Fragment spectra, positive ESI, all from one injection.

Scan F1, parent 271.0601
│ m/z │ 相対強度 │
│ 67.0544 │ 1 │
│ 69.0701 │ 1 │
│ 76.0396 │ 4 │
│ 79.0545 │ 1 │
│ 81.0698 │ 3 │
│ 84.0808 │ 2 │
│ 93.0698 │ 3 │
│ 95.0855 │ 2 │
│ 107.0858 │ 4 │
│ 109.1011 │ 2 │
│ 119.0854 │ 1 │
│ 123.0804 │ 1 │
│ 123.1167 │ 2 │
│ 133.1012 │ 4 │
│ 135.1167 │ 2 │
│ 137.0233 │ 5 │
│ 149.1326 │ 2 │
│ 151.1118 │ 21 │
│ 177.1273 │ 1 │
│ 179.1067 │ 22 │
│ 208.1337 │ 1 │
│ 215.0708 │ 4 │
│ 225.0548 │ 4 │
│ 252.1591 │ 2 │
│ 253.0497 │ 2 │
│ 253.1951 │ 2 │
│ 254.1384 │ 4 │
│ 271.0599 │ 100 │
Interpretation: Composition C15H11O5+; not identified further. This scan alone may not settle the call. Retention time: 2.8 min.

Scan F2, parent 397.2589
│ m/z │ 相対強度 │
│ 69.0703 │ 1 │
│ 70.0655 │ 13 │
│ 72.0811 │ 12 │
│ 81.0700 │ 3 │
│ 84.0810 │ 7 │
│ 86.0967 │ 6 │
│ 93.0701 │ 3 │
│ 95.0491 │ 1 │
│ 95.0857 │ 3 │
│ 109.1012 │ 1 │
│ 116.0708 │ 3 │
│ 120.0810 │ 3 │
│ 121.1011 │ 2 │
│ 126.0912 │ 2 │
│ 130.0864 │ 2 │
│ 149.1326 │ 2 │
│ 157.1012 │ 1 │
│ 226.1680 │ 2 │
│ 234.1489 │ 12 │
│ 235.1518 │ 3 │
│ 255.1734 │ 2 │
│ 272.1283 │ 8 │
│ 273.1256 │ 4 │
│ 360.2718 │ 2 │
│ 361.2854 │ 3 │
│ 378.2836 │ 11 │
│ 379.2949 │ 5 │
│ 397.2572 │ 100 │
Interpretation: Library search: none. Tentative formulas, best first: C23H33N4O2+ (72% of fragment height). By mass alone: 157.1012 C12H13+, 149.1326 C11H17+, 120.0810 C8H10N+, 116.0708 C5H10NO2+, 109.1012 C8H13+, 95.0857 C7H11+, 93.0701 C7H9+, 86.0967 C5H12N+, 84.0810 C5H10N+, 81.0700 C6H9+, 72.0811 C4H10N+, 70.0655 C4H8N+, 69.0703 C5H9+. Often a marker: 120.0810 (phenylalanine immonium), 86.0967 (leucine or isoleucine immonium), 84.0810 (lysine or pipecolate immonium); isomers are possible. Retention time: 2.8 min.

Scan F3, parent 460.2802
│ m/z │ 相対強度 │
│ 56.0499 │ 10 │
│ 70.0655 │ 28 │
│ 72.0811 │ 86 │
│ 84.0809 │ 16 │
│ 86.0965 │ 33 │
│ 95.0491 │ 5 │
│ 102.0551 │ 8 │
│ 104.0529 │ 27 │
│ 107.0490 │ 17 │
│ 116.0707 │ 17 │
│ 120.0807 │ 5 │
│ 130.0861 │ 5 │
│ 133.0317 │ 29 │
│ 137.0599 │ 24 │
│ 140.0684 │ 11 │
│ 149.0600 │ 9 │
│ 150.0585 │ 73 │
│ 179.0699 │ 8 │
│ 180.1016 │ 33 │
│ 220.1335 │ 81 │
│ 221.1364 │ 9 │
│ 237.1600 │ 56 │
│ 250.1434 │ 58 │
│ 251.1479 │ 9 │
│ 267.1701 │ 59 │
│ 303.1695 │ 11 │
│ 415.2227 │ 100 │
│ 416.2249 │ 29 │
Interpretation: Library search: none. No formula scored well. Losses from the precursor: C2H7N to 415.2227. By mass alone: 116.0707 C5H10NO2+, 102.0551 C4H8NO2+, 86.0965 C5H12N+, 84.0809 C5H10N+, 72.0811 C4H10N+, 70.0655 C4H8N+, 56.0499 C3H6N+. Often a marker: 86.0965 (leucine or isoleucine immonium), 84.0809 (lysine or pipecolate immonium), 70.0655 (proline immonium); isomers are possible. Retention time: 2.8 min.

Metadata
Organism: Mus musculus
Instrument: Q Exactive
Study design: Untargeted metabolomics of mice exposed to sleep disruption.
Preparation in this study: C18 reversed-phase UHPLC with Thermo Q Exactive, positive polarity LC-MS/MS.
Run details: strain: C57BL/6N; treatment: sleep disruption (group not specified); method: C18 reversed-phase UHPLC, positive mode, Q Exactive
Data set: ONR MouseStudy
Tags: Sleep disruption
